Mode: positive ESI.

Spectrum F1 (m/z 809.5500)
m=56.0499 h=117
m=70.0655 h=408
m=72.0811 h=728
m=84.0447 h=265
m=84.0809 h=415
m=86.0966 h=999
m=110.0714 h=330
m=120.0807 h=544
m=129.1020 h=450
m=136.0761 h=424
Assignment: By mass alone: 136.0761 C8H10NO+, 120.0807 C8H10N+, 110.0714 C5H8N3+, 86.0966 C5H12N+, 84.0809 C5H10N+, 84.0447 C4H6NO+, 72.0811 C4H10N+, 70.0655 C4H8N+, 56.0499 C3H6N+. Possible markers: 136.0761 (tyrosine immonium), 120.0807 (phenylalanine immonium), 110.0714 (histidine immonium). Formula: undetermined. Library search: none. Retention 5.6 min.

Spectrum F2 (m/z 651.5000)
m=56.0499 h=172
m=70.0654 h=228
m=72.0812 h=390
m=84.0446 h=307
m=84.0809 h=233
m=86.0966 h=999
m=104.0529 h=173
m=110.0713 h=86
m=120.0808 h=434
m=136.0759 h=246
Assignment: By mass alone: 136.0759 C8H10NO+, 120.0808 C8H10N+, 110.0713 C5H8N3+, 86.0966 C5H12N+, 84.0809 C5H10N+, 84.0446 C4H6NO+, 72.0812 C4H10N+, 70.0654 C4H8N+, 56.0499 C3H6N+. Possible markers: 136.0759 (tyrosine immonium), 120.0808 (phenylalanine immonium), 86.0966 (leucine or isoleucine immonium). Formula: undetermined. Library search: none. Retention 5.6 min.

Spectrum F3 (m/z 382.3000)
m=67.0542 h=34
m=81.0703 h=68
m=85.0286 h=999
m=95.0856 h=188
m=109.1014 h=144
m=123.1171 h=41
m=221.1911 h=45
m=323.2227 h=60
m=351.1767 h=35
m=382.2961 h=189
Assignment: By mass alone: 109.1014 C8H13+, 95.0856 C7H11+, 85.0286 C4H5O2+, 81.0703 C6H9+. Formula: undetermined. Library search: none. Retention 5.6 min.

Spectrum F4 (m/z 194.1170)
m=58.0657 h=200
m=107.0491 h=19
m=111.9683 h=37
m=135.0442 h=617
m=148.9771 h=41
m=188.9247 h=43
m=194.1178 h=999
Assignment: Tentatively (4-carboxyphenyl)methyl-trimethylazanium, C[N+](C)(C)Cc1ccc(C(=O)O)cc1 (C11H16NO2, [M]+). Retention 5.7 min.
Ranked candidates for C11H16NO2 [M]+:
- (4-carboxyphenyl)methyl-trimethylazanium, C[N+](C)(C)Cc1ccc(C(=O)O)cc1 0.58
- (3-carboxyphenyl)methyl-trimethylazanium, C[N+](C)(C)Cc1cccc(C(=O)O)c1 0.06
- not listed 0.36
Fragment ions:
- 194.1178: C11H16NO2+ (precursor)
- 135.0442: C8H7O2+
- 58.0657: C3H8N+

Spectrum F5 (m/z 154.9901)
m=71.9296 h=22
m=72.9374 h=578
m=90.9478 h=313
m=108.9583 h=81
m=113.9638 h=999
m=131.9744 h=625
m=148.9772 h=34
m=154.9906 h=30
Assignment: Likely inorganic or metal-containing ion. Retention 5.7 min.

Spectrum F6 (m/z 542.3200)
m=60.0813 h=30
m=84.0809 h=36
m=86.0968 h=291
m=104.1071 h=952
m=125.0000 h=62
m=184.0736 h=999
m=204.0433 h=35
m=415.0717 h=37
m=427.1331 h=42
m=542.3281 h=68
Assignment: Tentative composition C26H50NNaO7P+. Likely class: Glycerophospholipids. A better scan would help confirm this. Retention 5.7 min.
Fragment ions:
- 542.3281: C26H50NNaO7P+ (precursor)
- 104.1071: C5H14NO+
- 86.0968: C5H12N+

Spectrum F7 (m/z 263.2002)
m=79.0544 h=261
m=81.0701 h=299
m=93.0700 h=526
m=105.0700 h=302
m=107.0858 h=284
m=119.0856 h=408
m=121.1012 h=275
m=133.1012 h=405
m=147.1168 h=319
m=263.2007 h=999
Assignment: Tentatively the lipid FA 17:3;O (C17H28O3, [M+H-H2O]+). Retention 5.7 min.
Fragment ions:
- 263.2007: C17H27O2+ (precursor)
- 147.1168: C11H15+
- 133.1012: C10H13+
- 121.1012: C9H13+
- 119.0856: C9H11+
- 107.0858: C8H11+
- 105.0700: C8H9+
- 93.0700: C7H9+
- 81.0701: C6H9+
- 79.0544: C6H7+

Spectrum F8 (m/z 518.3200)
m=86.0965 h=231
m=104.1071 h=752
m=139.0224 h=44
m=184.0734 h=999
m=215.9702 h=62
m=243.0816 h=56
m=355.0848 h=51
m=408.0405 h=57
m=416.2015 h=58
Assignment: Tentative composition C24H50NNaO7P+. This ion alone may not settle the call. Retention 5.7 min.
Fragment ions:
- 104.1071: C5H14NO+
- 86.0965: C5H12N+

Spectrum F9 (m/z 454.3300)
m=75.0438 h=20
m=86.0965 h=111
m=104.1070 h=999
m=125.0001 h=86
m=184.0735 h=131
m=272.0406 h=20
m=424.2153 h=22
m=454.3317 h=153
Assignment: Probably LPC O-14:0, C22H48NO6P, as [M+H]+. Retention 5.7 min.
Fragment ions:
- 454.3317: C22H49NO6P+ (precursor)
- 184.0735: C5H15NO4P+
- 125.0001: C2H6O4P+
- 104.1070: C5H14NO+
- 86.0965: C5H12N+

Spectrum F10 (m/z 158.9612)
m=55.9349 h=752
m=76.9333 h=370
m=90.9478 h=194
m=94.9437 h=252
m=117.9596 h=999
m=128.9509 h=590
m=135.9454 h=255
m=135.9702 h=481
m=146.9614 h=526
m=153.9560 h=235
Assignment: Likely inorganic or metal-containing ion. Retention 5.8 min.

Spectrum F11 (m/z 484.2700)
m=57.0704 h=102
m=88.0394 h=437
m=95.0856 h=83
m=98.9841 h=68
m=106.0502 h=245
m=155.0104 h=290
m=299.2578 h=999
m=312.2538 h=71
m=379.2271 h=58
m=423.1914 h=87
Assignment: By mass alone: 106.0502 C3H8NO3+, 95.0856 C7H11+, 88.0394 C3H6NO2+, 57.0704 C4H9+. Formula: undetermined. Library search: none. Retention 5.8 min.

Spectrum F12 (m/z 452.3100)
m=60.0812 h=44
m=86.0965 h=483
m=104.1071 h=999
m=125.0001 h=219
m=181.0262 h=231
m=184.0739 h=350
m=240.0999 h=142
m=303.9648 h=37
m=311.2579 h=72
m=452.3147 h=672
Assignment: By mass alone: 104.1071 C5H14NO+, 86.0965 C5H12N+. Possible markers: 104.1071 (choline). Formula: undetermined. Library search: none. Retention 5.8 min.

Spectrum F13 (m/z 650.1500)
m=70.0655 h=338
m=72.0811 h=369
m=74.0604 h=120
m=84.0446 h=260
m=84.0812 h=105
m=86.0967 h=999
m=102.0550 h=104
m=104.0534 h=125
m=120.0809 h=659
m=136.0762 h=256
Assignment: By mass alone: 136.0762 C8H10NO+, 120.0809 C8H10N+, 102.0550 C4H8NO2+, 86.0967 C5H12N+, 84.0812 C5H10N+, 84.0446 C4H6NO+, 74.0604 C3H8NO+, 72.0811 C4H10N+, 70.0655 C4H8N+. Possible markers: 136.0762 (tyrosine immonium), 120.0809 (phenylalanine immonium), 86.0967 (leucine or isoleucine immonium). Formula: undetermined. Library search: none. Retention 5.8 min.

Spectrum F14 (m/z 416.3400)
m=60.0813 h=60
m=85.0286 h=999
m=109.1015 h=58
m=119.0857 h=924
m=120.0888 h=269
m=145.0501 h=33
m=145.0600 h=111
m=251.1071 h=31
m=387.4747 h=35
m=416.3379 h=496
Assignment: By mass alone: 119.0857 C9H11+, 109.1015 C8H13+, 85.0286 C4H5O2+, 60.0813 C3H10N+. Possible markers: 85.0286 (the acylcarnitine marker). Formula: undetermined. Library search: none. Retention 5.8 min.

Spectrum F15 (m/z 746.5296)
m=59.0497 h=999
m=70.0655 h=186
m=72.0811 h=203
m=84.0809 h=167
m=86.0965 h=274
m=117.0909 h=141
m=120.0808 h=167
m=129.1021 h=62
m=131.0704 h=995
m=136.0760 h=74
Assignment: Tentative composition C36H76NO14+. Retention 5.8 min.
Fragment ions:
- 131.0704: C6H11O3+
- 117.0909: C6H13O2+
- 59.0497: C3H7O+

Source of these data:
Species: Mus musculus
Mass spectrometer: Q Exactive
Preparation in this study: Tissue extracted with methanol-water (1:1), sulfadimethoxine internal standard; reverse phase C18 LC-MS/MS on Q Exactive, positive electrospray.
Extract: methanol-water (1:1)
Method: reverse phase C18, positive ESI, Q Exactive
Material: caecum
Data set: ABX 3D Mouse Plates 1-16
